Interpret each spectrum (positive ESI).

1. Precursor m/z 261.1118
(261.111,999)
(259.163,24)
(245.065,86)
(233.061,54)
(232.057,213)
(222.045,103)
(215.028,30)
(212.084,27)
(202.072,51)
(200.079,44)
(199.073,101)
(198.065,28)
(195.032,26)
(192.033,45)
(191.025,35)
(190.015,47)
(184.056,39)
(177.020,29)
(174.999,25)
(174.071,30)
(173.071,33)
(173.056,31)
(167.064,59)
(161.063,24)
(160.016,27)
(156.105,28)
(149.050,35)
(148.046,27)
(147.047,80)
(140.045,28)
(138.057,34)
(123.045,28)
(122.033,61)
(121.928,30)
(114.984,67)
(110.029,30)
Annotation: By mass alone: 123.045 C7H7O2+. Formula: undetermined. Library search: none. Retention time: 26 s.

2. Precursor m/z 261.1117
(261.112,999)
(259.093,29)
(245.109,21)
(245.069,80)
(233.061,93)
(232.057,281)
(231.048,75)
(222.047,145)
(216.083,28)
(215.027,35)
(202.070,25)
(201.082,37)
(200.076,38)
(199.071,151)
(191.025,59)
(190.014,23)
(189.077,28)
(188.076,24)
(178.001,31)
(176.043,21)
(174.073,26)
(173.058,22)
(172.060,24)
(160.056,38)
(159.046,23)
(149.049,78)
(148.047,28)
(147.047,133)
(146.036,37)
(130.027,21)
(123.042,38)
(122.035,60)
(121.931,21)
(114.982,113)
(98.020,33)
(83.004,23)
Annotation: Formula: undetermined. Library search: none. Retention time: 27 s.

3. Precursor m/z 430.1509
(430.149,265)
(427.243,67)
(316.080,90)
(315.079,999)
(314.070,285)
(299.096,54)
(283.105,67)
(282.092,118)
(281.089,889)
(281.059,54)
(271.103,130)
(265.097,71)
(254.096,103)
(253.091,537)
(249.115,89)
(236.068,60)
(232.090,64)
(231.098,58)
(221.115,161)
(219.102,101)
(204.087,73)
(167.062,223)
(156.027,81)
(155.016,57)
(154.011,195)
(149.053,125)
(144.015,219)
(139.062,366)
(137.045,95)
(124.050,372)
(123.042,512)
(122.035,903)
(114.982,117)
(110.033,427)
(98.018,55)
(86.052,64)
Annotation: By mass alone: 124.050 C5H6N3O+, 122.035 C5H4N3O+. Formula: undetermined. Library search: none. Retention time: 33 s.

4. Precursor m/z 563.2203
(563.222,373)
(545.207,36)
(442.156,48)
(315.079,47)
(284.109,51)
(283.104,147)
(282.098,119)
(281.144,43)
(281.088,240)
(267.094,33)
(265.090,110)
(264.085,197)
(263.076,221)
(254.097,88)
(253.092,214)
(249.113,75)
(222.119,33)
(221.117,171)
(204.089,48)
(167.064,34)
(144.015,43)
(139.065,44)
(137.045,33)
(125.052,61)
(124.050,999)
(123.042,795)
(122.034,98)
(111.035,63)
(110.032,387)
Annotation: By mass alone: 124.050 C5H6N3O+. Tentative formulas, best first: C22H35N4O13+ 0.36. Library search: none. Retention time: 35 s.

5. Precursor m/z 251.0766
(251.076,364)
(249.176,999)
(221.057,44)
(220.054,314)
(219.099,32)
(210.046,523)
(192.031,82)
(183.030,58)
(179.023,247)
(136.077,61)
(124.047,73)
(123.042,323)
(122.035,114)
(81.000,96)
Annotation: Losses from the precursor: C5H7NO3 to 122.035. By mass alone: 122.035 C5H4N3O+. Formula: undetermined. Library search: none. Retention time: 37 s.

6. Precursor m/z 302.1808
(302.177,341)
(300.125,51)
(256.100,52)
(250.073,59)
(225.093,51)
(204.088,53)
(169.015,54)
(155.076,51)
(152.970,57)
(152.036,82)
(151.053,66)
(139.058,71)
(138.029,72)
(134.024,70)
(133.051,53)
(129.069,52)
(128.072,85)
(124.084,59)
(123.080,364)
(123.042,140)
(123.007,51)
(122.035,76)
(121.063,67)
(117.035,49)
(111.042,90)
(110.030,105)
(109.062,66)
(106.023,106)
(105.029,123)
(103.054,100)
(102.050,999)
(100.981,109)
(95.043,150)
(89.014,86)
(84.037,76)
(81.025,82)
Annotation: Formula: undetermined. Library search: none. Retention time: 52 s.

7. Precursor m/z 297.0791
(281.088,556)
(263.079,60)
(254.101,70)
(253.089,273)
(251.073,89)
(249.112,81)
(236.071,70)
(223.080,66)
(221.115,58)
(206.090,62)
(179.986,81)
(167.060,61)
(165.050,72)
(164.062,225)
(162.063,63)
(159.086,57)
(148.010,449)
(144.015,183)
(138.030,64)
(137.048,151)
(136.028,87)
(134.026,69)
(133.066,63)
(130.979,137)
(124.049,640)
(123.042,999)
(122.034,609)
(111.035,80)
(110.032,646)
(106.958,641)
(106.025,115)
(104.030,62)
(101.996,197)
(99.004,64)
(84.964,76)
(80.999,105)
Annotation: Losses from the precursor: CO2 to 253.089. By mass alone: 138.030 C5H4N3O2+. Formula: undetermined. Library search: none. Retention time: 58 s.

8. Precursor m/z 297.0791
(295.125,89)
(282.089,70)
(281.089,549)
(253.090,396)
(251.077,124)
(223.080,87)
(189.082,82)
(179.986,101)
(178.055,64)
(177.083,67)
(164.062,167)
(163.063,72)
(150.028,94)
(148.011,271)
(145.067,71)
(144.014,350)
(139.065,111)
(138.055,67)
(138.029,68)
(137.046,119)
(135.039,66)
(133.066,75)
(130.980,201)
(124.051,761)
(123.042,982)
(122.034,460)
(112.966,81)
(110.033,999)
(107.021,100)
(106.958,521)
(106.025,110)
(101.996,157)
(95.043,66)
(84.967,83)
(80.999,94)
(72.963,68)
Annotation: Losses from the precursor: CO2 to 253.090. By mass alone: 138.029 C5H4N3O2+, 124.051 C5H6N3O+. Formula: undetermined. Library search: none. Retention time: 59 s.

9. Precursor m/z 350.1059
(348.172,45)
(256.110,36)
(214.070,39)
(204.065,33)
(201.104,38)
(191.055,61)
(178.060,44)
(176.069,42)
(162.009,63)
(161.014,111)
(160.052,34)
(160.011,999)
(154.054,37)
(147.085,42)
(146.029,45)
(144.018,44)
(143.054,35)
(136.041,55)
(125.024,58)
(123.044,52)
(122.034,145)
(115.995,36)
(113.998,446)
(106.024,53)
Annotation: By mass alone: 125.024 C6H5O3+, 123.044 C7H7O2+, 122.034 C5H4N3O+. Formula: undetermined. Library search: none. Retention time: 75 s.

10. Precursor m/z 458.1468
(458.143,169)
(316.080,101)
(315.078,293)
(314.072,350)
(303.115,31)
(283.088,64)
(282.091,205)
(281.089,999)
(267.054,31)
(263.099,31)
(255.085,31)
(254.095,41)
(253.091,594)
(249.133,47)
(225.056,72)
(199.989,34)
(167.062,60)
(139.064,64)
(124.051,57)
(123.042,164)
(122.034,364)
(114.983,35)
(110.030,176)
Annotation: By mass alone: 124.051 C5H6N3O+, 122.034 C5H4N3O+. Formula: undetermined. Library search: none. Retention time: 86 s.

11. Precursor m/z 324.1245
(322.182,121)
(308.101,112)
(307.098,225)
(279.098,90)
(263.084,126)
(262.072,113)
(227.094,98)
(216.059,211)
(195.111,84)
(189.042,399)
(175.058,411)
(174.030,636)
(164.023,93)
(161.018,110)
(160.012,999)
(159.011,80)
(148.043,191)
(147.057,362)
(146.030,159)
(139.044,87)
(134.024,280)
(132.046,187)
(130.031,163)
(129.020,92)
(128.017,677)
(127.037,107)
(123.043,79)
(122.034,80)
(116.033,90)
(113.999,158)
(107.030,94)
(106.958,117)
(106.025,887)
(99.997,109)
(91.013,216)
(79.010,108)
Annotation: Losses from the precursor: NH3 to 307.098. By mass alone: 122.034 C5H4N3O+. Formula: undetermined. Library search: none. Retention time: 121 s.

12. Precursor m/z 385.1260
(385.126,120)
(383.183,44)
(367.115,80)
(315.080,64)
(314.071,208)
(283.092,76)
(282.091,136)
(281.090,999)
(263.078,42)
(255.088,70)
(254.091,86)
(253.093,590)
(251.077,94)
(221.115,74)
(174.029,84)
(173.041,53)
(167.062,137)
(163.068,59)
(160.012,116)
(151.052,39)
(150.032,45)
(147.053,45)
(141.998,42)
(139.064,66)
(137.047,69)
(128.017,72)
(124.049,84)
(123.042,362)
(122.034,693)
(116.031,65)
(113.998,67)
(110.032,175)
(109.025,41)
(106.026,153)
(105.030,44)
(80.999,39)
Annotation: Formula: undetermined. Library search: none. Retention time: 142 s.

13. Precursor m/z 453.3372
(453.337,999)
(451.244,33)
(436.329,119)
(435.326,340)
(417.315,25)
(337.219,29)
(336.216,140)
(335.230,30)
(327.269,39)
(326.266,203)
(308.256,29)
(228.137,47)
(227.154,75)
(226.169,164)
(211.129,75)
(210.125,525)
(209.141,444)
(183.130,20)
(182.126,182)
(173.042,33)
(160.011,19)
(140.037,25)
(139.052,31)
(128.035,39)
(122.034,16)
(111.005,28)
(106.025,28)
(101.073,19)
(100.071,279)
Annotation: Ion formula probably C30H45O3+. This scan alone may not settle the call. Retention time: 148 s.

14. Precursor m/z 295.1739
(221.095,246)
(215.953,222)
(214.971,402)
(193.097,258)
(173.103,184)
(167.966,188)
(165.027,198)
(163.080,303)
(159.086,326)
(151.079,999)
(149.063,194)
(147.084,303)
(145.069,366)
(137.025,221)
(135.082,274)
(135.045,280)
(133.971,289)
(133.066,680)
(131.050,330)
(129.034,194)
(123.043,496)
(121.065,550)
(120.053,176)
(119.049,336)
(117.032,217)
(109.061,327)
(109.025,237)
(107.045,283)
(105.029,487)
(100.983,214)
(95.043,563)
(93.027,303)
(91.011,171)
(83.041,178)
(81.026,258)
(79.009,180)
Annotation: By mass alone: 173.103 C6H13N4O2+, 121.065 C8H9O+. Formula: undetermined. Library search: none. Retention time: 195 s.

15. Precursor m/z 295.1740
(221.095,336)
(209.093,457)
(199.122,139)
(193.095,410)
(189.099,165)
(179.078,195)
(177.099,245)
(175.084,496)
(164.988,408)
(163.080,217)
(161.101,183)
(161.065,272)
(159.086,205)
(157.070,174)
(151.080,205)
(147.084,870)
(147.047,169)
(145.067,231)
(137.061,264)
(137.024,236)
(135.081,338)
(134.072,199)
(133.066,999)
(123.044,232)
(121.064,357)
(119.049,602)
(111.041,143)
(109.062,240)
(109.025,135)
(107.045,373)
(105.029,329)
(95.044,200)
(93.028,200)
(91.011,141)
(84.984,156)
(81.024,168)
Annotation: By mass alone: 123.044 C7H7O2+. Formula: undetermined. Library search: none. Retention time: 198 s.

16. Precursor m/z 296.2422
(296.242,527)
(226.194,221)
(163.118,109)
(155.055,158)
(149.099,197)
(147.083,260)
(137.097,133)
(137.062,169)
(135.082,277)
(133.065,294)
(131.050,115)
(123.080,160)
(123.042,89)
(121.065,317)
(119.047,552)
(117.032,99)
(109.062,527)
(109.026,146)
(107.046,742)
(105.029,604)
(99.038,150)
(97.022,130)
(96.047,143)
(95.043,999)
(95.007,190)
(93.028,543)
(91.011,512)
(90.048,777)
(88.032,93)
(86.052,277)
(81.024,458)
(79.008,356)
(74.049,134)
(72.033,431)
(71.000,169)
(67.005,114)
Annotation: Formula: undetermined. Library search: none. Retention time: 212 s.

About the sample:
Organism or sample type: Pseudo-nitzschia multistriata
Mass spectrometer: impact HD
Run details: extract: methanol; C18 solid phase extraction; material: culture supernatant (exometabolome)
Data set: Pseudo-nitzschia multistriata
